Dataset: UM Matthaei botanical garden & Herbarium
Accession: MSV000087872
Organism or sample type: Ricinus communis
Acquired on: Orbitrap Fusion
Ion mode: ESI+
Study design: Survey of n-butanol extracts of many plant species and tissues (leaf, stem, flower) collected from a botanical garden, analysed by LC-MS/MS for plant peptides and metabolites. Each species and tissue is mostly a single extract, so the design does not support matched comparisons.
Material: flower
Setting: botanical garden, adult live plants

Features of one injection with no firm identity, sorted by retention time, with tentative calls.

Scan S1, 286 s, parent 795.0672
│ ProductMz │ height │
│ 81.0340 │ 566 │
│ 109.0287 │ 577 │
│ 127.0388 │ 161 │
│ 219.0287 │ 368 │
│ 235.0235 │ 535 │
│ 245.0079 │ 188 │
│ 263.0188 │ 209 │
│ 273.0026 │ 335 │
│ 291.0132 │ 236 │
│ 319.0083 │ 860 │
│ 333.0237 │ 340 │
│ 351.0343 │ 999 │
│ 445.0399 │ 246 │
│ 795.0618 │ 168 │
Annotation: Best ion formula, uncertain: C35H23O22+. Likely class: Tannins. Estimated probability 0.84.
Peaks: 81.0340 C5H5O+; 109.0287 C6H5O2+; 219.0287 C11H7O5+; 235.0235 C11H7O6+; 263.0188 C12H7O7+; 291.0132 C13H7O8+; 333.0237 C15H9O9+; 351.0343 C15H11O10+; 445.0399 C20H13O12+; 795.0618 C35H23O22+ precursor

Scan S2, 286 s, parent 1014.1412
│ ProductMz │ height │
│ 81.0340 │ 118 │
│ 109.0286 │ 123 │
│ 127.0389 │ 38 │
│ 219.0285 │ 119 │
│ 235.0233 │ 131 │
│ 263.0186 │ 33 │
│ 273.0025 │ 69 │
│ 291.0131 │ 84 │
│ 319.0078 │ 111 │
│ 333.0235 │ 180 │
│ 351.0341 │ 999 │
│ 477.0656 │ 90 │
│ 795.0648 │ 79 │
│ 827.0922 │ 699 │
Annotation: By mass alone: 109.0286 C6H5O2+, 81.0340 C5H5O+. No formula scored well. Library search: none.

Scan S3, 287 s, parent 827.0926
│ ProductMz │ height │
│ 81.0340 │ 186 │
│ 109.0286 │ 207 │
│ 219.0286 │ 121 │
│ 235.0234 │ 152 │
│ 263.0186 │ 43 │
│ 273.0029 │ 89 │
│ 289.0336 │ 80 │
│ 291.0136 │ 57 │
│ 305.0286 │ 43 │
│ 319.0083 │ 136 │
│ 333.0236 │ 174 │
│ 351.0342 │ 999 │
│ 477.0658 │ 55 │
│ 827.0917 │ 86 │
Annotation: Best ion formula, uncertain: C36H27O23+. Estimated probability 0.68.
Peaks: 81.0340 C5H5O+; 109.0286 C6H5O2+; 219.0286 C11H7O5+; 235.0234 C11H7O6+; 263.0186 C12H7O7+; 289.0336 C14H9O7+; 291.0136 C13H7O8+; 305.0286 C14H9O8+; 333.0236 C15H9O9+; 351.0342 C15H11O10+; 477.0658 C21H17O13+; 827.0917 C36H27O23+ precursor

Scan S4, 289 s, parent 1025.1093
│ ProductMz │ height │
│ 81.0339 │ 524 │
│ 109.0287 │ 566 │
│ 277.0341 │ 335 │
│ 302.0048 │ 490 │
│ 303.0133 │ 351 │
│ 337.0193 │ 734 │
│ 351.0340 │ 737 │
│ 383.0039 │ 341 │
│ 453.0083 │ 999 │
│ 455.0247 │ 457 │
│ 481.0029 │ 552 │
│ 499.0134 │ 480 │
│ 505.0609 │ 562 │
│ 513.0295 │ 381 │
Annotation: By mass alone: 109.0287 C6H5O2+, 81.0339 C5H5O+. No formula scored well. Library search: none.

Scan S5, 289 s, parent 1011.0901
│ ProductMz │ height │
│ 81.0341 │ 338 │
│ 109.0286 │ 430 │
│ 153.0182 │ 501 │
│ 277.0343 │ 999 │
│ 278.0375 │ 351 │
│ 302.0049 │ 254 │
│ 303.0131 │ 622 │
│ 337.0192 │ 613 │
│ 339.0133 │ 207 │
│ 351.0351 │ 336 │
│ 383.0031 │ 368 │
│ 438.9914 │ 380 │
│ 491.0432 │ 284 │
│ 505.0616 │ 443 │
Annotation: By mass alone: 109.0286 C6H5O2+, 81.0341 C5H5O+. No formula scored well. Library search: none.

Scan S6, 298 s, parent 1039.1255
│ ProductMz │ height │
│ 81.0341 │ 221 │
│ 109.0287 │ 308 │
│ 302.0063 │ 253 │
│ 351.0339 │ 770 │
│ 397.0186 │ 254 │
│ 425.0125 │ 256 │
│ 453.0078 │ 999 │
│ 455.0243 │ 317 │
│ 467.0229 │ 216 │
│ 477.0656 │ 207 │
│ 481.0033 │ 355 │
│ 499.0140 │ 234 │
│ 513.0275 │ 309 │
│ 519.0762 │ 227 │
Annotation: By mass alone: 109.0287 C6H5O2+, 81.0341 C5H5O+. No formula scored well. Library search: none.

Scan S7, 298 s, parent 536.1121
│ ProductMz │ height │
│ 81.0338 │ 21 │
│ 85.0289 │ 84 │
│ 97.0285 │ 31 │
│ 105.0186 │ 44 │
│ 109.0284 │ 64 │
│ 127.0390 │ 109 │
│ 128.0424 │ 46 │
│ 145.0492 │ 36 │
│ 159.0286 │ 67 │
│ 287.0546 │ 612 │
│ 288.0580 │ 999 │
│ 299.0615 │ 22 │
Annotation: Best ion formula, uncertain: C24H23O14+. The selected precursor is its M+1 isotope peak. Estimated probability 0.83.

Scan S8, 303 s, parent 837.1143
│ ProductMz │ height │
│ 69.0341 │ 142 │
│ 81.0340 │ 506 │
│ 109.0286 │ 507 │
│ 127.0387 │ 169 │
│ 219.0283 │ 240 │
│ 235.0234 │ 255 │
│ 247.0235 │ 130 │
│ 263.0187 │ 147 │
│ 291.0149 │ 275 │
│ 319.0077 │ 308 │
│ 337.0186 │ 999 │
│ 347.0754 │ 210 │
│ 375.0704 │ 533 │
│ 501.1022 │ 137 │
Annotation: By mass alone: 109.0286 C6H5O2+, 81.0340 C5H5O+, 69.0341 C4H5O+. No formula scored well. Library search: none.

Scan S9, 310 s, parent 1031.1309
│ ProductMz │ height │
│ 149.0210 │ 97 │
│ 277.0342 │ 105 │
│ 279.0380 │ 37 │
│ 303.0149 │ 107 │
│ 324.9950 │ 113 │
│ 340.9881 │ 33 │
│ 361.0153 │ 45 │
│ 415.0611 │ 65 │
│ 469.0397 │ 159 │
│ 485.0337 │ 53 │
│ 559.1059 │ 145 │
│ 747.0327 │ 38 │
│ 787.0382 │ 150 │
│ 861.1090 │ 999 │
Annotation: Best ion formula, uncertain: C45H36NaO27+. Likely class: Tannins. This ion alone may not settle the call. Estimated probability 0.80.
Peaks: 149.0210 C6H6NaO3+; 277.0342 C13H9O7+; 361.0153 C14H10NaO10+; 861.1090 C38H30NaO22+

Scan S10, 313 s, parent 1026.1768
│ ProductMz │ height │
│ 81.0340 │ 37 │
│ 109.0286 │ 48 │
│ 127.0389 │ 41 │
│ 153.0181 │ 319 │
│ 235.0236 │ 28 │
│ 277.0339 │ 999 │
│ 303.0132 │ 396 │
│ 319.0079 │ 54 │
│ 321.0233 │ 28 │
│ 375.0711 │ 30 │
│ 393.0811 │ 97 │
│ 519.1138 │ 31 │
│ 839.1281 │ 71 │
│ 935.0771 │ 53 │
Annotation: Best ion formula, uncertain: C45H40NO27+. Estimated probability 0.51.
Peaks: 109.0286 C6H5O2+; 153.0181 C7H5O4+; 277.0339 C13H9O7+; 393.0811 C18H17O10+; 839.1281 C38H31O22+

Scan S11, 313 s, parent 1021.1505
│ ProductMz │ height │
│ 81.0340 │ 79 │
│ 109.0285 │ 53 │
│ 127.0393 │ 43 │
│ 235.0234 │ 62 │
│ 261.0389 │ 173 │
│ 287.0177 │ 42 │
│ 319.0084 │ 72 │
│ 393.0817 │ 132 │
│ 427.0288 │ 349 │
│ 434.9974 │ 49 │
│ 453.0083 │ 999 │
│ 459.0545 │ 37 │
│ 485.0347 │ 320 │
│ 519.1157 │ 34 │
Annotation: By mass alone: 109.0285 C6H5O2+, 81.0340 C5H5O+. No formula scored well. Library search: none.

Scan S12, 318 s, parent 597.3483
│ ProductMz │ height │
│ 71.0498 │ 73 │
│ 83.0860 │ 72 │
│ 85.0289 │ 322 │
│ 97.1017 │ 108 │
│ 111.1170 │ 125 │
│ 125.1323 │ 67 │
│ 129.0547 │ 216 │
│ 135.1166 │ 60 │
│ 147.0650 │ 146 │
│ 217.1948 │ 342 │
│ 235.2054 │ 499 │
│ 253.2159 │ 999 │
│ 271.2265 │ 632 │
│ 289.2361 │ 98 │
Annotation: Tentative formulas, best first: C28H53O13+ 0.72. If right, neutral C28H52O13, [M+H]+. Under C28H53O13+: main product ions: 289.2361 C16H33O4+, 271.2265 C16H31O3+, 253.2159 C16H29O2+, 235.2054 C16H27O+, 217.1948 C16H25+, 147.0650 C6H11O4+, 135.1166 C10H15+, 129.0547 C6H9O3+, 125.1323 C9H17+, 111.1170 C8H15+, 97.1017 C7H13+, 85.0289 C4H5O2+, 83.0860 C6H11+, 71.0498 C4H7O+. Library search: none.

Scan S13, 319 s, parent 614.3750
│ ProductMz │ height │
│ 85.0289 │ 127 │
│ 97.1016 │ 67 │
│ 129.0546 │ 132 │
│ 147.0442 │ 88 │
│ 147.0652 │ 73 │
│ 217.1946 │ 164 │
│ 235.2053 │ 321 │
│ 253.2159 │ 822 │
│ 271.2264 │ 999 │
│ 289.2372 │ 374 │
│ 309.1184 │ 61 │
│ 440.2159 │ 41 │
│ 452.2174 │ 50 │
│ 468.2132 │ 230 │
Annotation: By mass alone: 129.0546 C6H9O3+, 97.1016 C7H13+, 85.0289 C4H5O2+. No formula scored well. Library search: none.

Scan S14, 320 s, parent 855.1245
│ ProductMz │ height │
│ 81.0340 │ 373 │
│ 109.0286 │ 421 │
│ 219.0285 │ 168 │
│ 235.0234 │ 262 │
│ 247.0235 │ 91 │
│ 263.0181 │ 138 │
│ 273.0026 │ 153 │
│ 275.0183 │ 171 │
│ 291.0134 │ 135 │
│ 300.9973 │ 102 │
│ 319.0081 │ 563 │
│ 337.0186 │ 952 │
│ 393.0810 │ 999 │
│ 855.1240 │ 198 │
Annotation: By mass alone: 109.0286 C6H5O2+, 81.0340 C5H5O+. No formula scored well. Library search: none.

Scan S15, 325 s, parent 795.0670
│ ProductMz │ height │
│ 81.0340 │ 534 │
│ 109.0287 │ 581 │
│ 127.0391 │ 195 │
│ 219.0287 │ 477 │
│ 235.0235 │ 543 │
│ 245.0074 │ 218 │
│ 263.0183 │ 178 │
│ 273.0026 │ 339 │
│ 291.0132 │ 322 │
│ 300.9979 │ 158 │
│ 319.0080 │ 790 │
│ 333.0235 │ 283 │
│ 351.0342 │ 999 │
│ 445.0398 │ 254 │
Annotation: Best ion formula, uncertain: C35H23O22+. Likely class: Tannins. Estimated probability 0.84.
Peaks: 81.0340 C5H5O+; 109.0287 C6H5O2+; 219.0287 C11H7O5+; 235.0235 C11H7O6+; 263.0183 C12H7O7+; 291.0132 C13H7O8+; 333.0235 C15H9O9+; 351.0342 C15H11O10+; 445.0398 C20H13O12+

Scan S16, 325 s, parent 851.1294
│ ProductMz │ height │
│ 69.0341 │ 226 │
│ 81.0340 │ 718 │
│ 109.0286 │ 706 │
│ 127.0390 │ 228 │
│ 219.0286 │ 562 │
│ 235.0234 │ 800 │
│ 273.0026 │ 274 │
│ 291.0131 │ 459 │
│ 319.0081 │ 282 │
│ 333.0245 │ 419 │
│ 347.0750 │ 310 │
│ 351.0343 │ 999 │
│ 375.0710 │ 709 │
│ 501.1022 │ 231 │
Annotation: Best ion formula, uncertain: C39H31O22+. Estimated probability 0.63.
Peaks: 69.0341 C4H5O+; 81.0340 C5H5O+; 109.0286 C6H5O2+; 219.0286 C11H7O5+; 235.0234 C11H7O6+; 291.0131 C13H7O8+; 333.0245 C15H9O9+; 347.0750 C17H15O8+; 351.0343 C15H11O10+; 375.0710 C18H15O9+; 501.1022 C24H21O12+

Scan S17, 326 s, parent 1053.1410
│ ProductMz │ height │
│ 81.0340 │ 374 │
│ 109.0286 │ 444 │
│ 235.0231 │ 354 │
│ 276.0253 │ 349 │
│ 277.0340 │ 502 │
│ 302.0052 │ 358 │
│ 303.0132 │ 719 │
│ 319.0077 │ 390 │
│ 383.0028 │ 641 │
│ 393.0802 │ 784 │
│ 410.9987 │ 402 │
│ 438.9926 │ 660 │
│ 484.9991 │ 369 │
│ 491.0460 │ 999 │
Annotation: Best ion formula, uncertain: C46H37O29+. Estimated probability 0.63.
Peaks: 81.0340 C5H5O+; 109.0286 C6H5O2+; 235.0231 C11H7O6+; 276.0253 C13H8O7+•; 277.0340 C13H9O7+; 393.0802 C18H17O10+; 491.0460 C21H15O14+

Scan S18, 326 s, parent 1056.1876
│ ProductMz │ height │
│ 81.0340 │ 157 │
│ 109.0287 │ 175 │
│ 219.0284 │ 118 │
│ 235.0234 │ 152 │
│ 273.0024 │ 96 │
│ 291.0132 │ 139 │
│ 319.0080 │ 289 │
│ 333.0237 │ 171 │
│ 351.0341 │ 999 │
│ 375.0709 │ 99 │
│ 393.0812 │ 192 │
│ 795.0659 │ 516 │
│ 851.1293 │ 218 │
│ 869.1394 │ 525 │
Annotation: Best ion formula, uncertain: C46H42NO28+. Estimated probability 0.59.
Peaks: 81.0340 C5H5O+; 109.0287 C6H5O2+; 219.0284 C11H7O5+; 235.0234 C11H7O6+; 291.0132 C13H7O8+; 333.0237 C15H9O9+; 351.0341 C15H11O10+; 375.0709 C18H15O9+; 393.0812 C18H17O10+; 795.0659 C35H23O22+; 851.1293 C39H31O22+; 869.1394 C39H33O23+

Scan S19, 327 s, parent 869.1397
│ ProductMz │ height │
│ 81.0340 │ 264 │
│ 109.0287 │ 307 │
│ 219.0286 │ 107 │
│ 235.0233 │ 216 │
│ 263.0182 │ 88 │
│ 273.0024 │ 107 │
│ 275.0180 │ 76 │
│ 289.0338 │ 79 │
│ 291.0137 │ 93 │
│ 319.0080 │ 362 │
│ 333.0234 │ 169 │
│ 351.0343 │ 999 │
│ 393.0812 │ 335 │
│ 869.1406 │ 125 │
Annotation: Best ion formula, uncertain: C39H33O23+. Likely class: Tannins. Estimated probability 0.89.
Peaks: 81.0340 C5H5O+; 109.0287 C6H5O2+; 219.0286 C11H7O5+; 235.0233 C11H7O6+; 263.0182 C12H7O7+; 275.0180 C13H7O7+; 289.0338 C14H9O7+; 291.0137 C13H7O8+; 333.0234 C15H9O9+; 351.0343 C15H11O10+; 393.0812 C18H17O10+; 869.1406 C39H33O23+ precursor

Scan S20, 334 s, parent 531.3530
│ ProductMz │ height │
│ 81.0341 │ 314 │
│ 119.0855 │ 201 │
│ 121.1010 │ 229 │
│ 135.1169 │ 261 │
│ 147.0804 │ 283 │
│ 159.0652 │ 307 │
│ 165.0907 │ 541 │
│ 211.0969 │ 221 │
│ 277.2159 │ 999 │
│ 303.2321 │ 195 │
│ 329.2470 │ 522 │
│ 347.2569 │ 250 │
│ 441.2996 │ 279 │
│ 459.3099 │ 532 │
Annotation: By mass alone: 135.1169 C10H15+, 121.1010 C9H13+, 119.0855 C9H11+, 81.0341 C5H5O+. No formula scored well. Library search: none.

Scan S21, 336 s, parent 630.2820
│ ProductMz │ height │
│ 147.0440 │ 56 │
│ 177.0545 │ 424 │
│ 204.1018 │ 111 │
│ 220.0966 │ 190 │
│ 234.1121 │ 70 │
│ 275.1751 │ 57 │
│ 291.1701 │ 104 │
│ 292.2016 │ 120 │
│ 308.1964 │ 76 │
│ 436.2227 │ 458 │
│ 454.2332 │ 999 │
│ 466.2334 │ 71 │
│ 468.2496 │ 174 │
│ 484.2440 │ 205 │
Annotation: Tentatively COc1cc(C=CC(=O)NCCCN(CCCCNC(=O)C=Cc2ccc(O)cc2)C(=O)C=Cc2ccc(O)c(O)c2)ccc1O or a related isomer (C35H39N3O8, [M+H]+). Likely class: Cinnamic acids and derivatives. Estimated probability 0.52.
Ranked candidates for C35H39N3O8 [M+H]+: COc1cc(C=CC(=O)NCCCCN(CCCNC(=O)C=Cc2ccc(O)cc2)C(=O)C=Cc2ccc(O)c(O)c2)ccc1O 0.30; COc1cc(C=CC(=O)NCCCN(CCCCNC(=O)C=Cc2ccc(O)cc2)C(=O)C=Cc2ccc(O)c(O)c2)ccc1O 0.23; none of these 0.47
Peaks: 147.0440 C9H7O2+; 177.0545 C10H9O3+; 204.1018 C12H14NO2+; 220.0966 C12H14NO3+; 234.1121 C13H16NO3+; 275.1751 C16H23N2O2+; 291.1701 C16H23N2O3+; 292.2016 C16H26N3O2+; 308.1964 C16H26N3O3+; 436.2227 C25H30N3O4+; 454.2332 C25H32N3O5+; 466.2334 C26H32N3O5+; 468.2496 C26H34N3O5+; 484.2440 C26H34N3O6+

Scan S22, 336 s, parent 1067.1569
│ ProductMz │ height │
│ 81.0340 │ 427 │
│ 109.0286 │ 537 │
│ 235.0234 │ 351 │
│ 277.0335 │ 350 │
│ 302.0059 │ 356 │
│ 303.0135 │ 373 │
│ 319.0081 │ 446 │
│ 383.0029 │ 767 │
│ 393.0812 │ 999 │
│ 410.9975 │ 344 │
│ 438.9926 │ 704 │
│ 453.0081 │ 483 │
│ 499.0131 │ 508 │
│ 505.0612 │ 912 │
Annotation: By mass alone: 109.0286 C6H5O2+, 81.0340 C5H5O+. No formula scored well. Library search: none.

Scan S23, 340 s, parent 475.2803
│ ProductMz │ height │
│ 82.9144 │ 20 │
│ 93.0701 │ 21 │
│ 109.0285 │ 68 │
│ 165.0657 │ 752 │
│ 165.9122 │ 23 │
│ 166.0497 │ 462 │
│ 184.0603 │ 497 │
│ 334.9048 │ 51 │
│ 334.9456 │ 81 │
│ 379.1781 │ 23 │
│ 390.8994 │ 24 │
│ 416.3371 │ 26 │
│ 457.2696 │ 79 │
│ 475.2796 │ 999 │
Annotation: Best ion formula, uncertain: C26H39N2O6+. This ion alone may not settle the call. Estimated probability 0.64.
Peaks: 109.0285 C6H5O2+; 165.0657 C8H9N2O2+; 166.0497 C8H8NO3+; 184.0603 C8H10NO4+; 457.2696 C26H37N2O5+ (H2O lost); 475.2796 C26H39N2O6+ precursor

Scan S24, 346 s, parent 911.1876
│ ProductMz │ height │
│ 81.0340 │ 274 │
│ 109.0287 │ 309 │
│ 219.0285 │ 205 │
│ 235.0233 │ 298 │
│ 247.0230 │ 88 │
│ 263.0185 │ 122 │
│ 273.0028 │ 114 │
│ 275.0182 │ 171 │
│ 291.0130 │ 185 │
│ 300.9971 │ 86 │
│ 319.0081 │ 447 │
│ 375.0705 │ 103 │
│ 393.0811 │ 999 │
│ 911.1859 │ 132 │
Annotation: By mass alone: 109.0287 C6H5O2+, 81.0340 C5H5O+. No formula scored well. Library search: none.

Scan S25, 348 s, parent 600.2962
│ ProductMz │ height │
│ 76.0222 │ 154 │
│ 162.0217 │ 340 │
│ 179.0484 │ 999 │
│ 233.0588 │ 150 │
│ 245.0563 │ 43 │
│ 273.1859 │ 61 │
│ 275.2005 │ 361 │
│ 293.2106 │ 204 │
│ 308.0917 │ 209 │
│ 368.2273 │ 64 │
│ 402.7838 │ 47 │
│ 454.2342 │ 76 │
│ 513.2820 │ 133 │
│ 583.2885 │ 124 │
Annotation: Best ion formula, uncertain: C28H46N3O9S+. Likely class: Carboxylic acids and derivatives. Estimated probability 0.69.
Ranked candidates for C28H45N3O9S [M+H]+: CCC=CCC=CC(CC(=O)CCCCCCCC(=O)O)SCC(NC(=O)CCC(N)C(=O)O)C(=O)NCC(=O)O (in silico) 0.13; none of these 0.87
Peaks: 76.0222 C2H6NS+; 162.0217 C5H8NO3S+; 245.0563 C12H9N2O4+; 273.1859 C18H25O2+; 275.2005 C18H27O2+; 293.2106 C18H29O3+; 368.2273 C16H34NO8+; 454.2342 C25H32N3O5+

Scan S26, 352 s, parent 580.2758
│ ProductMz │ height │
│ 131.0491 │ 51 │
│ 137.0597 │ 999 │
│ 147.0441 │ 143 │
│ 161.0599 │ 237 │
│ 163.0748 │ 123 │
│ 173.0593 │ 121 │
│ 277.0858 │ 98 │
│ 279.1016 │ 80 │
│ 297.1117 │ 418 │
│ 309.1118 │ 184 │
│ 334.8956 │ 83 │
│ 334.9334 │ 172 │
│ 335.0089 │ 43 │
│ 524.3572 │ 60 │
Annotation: Best ion formula, uncertain: C29H42NO11+. Estimated probability 0.51.
Peaks: 131.0491 C9H7O+; 137.0597 C8H9O2+; 147.0441 C9H7O2+; 161.0599 C10H9O2+; 163.0748 C10H11O2+; 173.0593 C11H9O2+; 277.0858 C18H13O3+; 279.1016 C18H15O3+; 297.1117 C18H17O4+; 309.1118 C19H17O4+

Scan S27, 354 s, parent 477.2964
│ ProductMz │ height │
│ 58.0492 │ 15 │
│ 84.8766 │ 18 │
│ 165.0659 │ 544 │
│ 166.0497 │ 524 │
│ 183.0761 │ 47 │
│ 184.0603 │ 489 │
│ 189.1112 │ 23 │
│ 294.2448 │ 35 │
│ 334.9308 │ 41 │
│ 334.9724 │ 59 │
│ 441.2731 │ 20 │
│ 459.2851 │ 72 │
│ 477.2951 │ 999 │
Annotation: Best ion formula, uncertain: C26H41N2O6+. Estimated probability 0.70.
Peaks: 165.0659 C8H9N2O2+; 166.0497 C8H8NO3+; 183.0761 C8H11N2O3+; 184.0603 C8H10NO4+; 189.1112 C9H17O4+; 459.2851 C26H39N2O5+ (H2O lost); 477.2951 C26H41N2O6+ precursor

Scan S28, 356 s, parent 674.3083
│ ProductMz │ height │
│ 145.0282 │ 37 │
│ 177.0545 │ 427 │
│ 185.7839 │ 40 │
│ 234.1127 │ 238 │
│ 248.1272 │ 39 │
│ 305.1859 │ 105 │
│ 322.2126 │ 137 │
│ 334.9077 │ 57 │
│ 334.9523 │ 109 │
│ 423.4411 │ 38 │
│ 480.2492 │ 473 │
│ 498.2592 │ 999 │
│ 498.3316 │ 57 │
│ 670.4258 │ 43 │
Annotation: [M+H]+ of C37H43N3O9; best candidate, uncertain: N(1),N(5),N(10)-triferuloyl spermidine, COc1cc(C=CC(=O)NCCCCN(CCCNC(=O)C=Cc2ccc(O)c(OC)c2)C(=O)C=Cc2ccc(O)c(OC)c2)ccc1O. Likely class: Cinnamic acids and derivatives. Estimated probability 0.52.
Ranked candidates for C37H43N3O9 [M+H]+: N(1),N(5),N(10)-triferuloyl spermidine, COc1cc(C=CC(=O)NCCCCN(CCCNC(=O)C=Cc2ccc(O)c(OC)c2)C(=O)C=Cc2ccc(O)c(OC)c2)ccc1O 0.52; COc1cc(C=CC(=O)C(CCCNCCCN)N(C(=O)C=Cc2ccc(O)c(OC)c2)C(=O)C=Cc2ccc(O)c(OC)c2)ccc1O 0.04; none of these 0.44
Peaks: 177.0545 C10H9O3+; 234.1127 C13H16NO3+; 305.1859 C17H25N2O3+; 322.2126 C17H28N3O3+; 480.2492 C27H34N3O5+; 498.2592 C27H36N3O6+

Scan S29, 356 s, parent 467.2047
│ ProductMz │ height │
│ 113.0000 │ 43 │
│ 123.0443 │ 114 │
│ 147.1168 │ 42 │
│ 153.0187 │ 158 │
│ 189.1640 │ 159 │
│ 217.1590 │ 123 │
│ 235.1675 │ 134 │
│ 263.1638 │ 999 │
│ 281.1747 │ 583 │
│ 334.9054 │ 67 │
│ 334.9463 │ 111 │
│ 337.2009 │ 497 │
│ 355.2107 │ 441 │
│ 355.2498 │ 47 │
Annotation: Best ion formula, uncertain: C25H32NaO7+. This ion alone may not settle the call. Estimated probability 0.80.
Peaks: 123.0443 C7H7O2+; 147.1168 C11H15+; 153.0187 C7H5O4+; 189.1640 C14H21+; 217.1590 C15H21O+; 235.1675 C13H24NaO2+; 263.1638 C16H23O3+; 281.1747 C16H25O4+; 337.2009 C19H29O5+
